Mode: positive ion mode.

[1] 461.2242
70.0659 = 71 <C4H8N+> | 72.0816 = 79 <C4H10N+> | 86.0972 = 100 <C5H12N+> | 102.0556 = 33 <C4H8NO2+> | 110.0719 = 33 <C5H8N3+> | 116.0712 = 27 <C5H10NO2+> | 129.1026 = 31 <C6H13N2O+> | 144.1024 = 71 <C7H14NO2+> | 201.1242 = 71 <C9H17N2O3+> | 229.1194 = 69 <C10H17N2O4+>
Assignment: Ion formula probably C19H33N4O9+. This spectrum alone may not be enough to confirm it. Retention 401 s.

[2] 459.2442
70.0660 = 100 <C4H8N+> | 72.0816 = 27 <C4H10N+> | 84.0817 = 19 <C5H10N+> | 86.0973 = 66 <C5H12N+> | 110.0718 = 27 <C5H8N3+> | 116.0713 = 21 <C5H10NO2+> | 132.0661 = 22 <C5H10NO3+> | 148.0614 = 18 <C5H10NO4+> | 187.1083 = 69 <C8H15N2O3+> | 245.1502 = 18 <C11H21N2O4+>
Assignment: Ion C20H35N4O8+, likely [M+H]+ of C20H34N4O8; structure open. A better scan would help confirm this. Retention 401 s.

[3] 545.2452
70.0660 = 68 <C4H8N+> | 86.0972 = 31 <C5H12N+> | 110.0719 = 100 <C5H8N3+> | 116.0712 = 30 <C5H10NO2+> | 144.1024 = 80 <C7H14NO2+> | 227.1035 = 47 <C10H15N2O4+> | 273.1458 = 36 <C12H21N2O5+> | 301.1418 = 25 <C13H21N2O6+> | 323.1175 = 24 | 383.1831 = 40 <C18H27N2O7+>
Assignment: Ion formula probably C23H37N4O11+. Retention 402 s.

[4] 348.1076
70.0660 = 33 <C4H8N+> | 81.0343 = 20 <C5H5O+> | 86.0972 = 49 <C5H12N+> | 178.0871 = 25 <C10H12NO2+> | 242.0822 = 49 <C14H12NO3+> | 260.0920 = 22 <C14H14NO4+ (loss of C3H4O3)> | 261.0614 = 36 | 288.0877 = 86 <C15H14NO5+ (loss of C2H4O2)> | 330.1426 = 19 | 348.1076 = 100 <C17H18NO7+ (precursor)>
Assignment: Ion formula probably C17H18NO7+. Retention 402 s.

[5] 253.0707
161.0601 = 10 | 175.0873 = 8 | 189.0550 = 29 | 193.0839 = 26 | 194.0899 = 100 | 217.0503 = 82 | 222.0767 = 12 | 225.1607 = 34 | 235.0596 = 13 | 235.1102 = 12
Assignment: Ion C12H13O6+, likely [M+H]+ of C12H12O6; structure open. Retention 402 s.

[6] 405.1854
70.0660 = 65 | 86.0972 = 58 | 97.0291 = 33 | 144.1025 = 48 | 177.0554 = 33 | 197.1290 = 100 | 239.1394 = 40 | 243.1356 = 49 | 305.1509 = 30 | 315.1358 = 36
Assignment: Fragments with one fitting formula: 144.1025 C7H14NO2+, 97.0291 C5H5O2+, 86.0972 C5H12N+, 70.0660 C4H8N+. Often a marker: 86.0972 (leucine or isoleucine immonium), 70.0660 (proline immonium); isomers are possible. Retention 402 s.

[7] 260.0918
81.0342 = 94 <C5H5O+> | 116.0711 = 53 | 146.0605 = 82 <C9H8NO+> | 192.0660 = 82 <C10H10NO3+ (loss of C4H4O)> | 197.1288 = 64 | 214.0865 = 56 <C13H12NO2+ (loss of CH2O2)> | 214.1081 = 100 | 225.0553 = 50 <C14H9O3+ (loss of H2O + NH3)> | 242.0816 = 58 <C14H12NO3+ (loss of H2O)> | 260.0921 = 95 <C14H14NO4+ (precursor)>
Assignment: Ion C14H14NO4+, likely [M+H]+ of C14H13NO4; structure open. Retention 402 s.

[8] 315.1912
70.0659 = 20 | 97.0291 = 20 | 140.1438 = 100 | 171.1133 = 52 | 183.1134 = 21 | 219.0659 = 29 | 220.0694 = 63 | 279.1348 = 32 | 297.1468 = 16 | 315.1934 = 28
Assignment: Fragments with one fitting formula: 171.1133 C8H15N2O2+, 140.1438 C9H18N+, 97.0291 C5H5O2+, 70.0659 C4H8N+. Often a marker: 70.0659 (proline immonium); isomers are possible. Retention 402 s.

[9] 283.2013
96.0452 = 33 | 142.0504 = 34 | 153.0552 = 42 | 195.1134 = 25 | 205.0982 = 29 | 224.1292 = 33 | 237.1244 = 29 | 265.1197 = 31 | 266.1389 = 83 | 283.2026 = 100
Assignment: Mass differences fit C3H9N to 224.1292. Fragments with one fitting formula: 153.0552 C8H9O3+, 142.0504 C6H8NO3+, 96.0452 C5H6NO+. Retention 402 s.

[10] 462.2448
70.0660 = 65 <C4H8N+> | 86.0972 = 65 <C5H12N+> | 116.0713 = 63 <C5H10NO2+> | 174.1131 = 36 <C8H16NO3+> | 188.0925 = 48 <C8H14NO4+> | 235.1450 = 100 <C13H19N2O2+> | 263.1396 = 87 | 265.1550 = 30 <C14H21N2O3+> | 283.1662 = 96 <C14H23N2O4+> | 301.1763 = 34 <C14H25N2O5+>
Assignment: Ion C20H36N3O9+, likely [M+H]+ of C20H35N3O9; structure open. Retention 402 s.

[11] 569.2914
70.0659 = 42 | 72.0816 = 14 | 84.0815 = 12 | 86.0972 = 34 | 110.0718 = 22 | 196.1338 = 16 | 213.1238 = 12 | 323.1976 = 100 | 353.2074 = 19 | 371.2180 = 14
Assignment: Fragments with one fitting formula: 110.0718 C5H8N3+, 86.0972 C5H12N+, 84.0815 C5H10N+, 72.0816 C4H10N+, 70.0659 C4H8N+. Often a marker: 110.0718 (histidine immonium), 86.0972 (leucine or isoleucine immonium), 70.0659 (proline immonium); isomers are possible. Retention 402 s.

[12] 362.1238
70.0660 = 60 <C4H8N+> | 72.0817 = 27 <C4H10N+> | 86.0972 = 74 <C5H12N+> | 130.0867 = 44 <C6H12NO2+> | 162.0916 = 25 <C10H12NO+> | 166.0504 = 53 <C8H8NO3+> | 302.1027 = 46 <C16H16NO5+ (loss of C2H4O2)> | 316.1529 = 100 | 344.1098 = 23 | 362.1269 = 70 <C18H20NO7+ (precursor)>
Assignment: Ion C18H20NO7+, likely [M+H]+ of C18H19NO7; structure open. Retention 403 s.

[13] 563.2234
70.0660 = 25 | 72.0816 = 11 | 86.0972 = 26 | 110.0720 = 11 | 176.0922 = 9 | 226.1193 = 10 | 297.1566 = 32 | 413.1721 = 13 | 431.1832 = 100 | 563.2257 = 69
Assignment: Tentative formulas, best first: C27H35N2O11+ (87% of fragment height). If right, neutral C27H34N2O11, [M+H]+. Assuming C27H35N2O11+: fragments: 431.1832 C22H27N2O7+, 413.1721 C22H25N2O6+, 297.1566 C12H25O8+, 176.0922 C7H14NO4+, 86.0972 C5H12N+, 72.0816 C4H10N+, 70.0660 C4H8N+. Mass differences fit C5H8O4 to 431.1832. Retention 403 s.

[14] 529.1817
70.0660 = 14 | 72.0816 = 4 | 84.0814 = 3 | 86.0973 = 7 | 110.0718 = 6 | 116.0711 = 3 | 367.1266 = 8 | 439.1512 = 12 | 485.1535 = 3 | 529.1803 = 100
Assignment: Fragments with one fitting formula: 116.0711 C5H10NO2+, 110.0718 C5H8N3+, 86.0973 C5H12N+, 84.0814 C5H10N+, 72.0816 C4H10N+, 70.0660 C4H8N+. Often a marker: 110.0718 (histidine immonium), 86.0973 (leucine or isoleucine immonium), 84.0814 (lysine or pipecolate immonium); isomers are possible. Retention 403 s.

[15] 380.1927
70.0660 = 6 <C4H8N+> | 72.0816 = 30 <C4H10N+> | 110.0719 = 14 <C5H8N3+> | 130.0868 = 6 <C6H12NO2+> | 171.1499 = 31 <C9H19N2O+> | 176.0826 = 7 <C9H10N3O+> | 221.1042 = 89 <C10H13N4O2+> | 249.0990 = 100 <C11H13N4O3+> | 267.1092 = 8 <C11H15N4O4+> | 269.1625 = 6 <C12H21N4O3+>
Assignment: Ion C17H26N5O5+, likely [M+H]+ of C17H25N5O5; structure open. Retention 403 s.

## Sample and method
Source given for the study: cereal vinegar sediment (food)
Mass spectrometer: Q Exactive HF-X
Run details: extract: 80% methanol; material: cereal vinegar sediment; method: positive mode, HSS T3, Q Exactive HF-X
Dataset: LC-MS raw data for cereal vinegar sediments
Keywords: cereal vinegar sediment, LC-MS
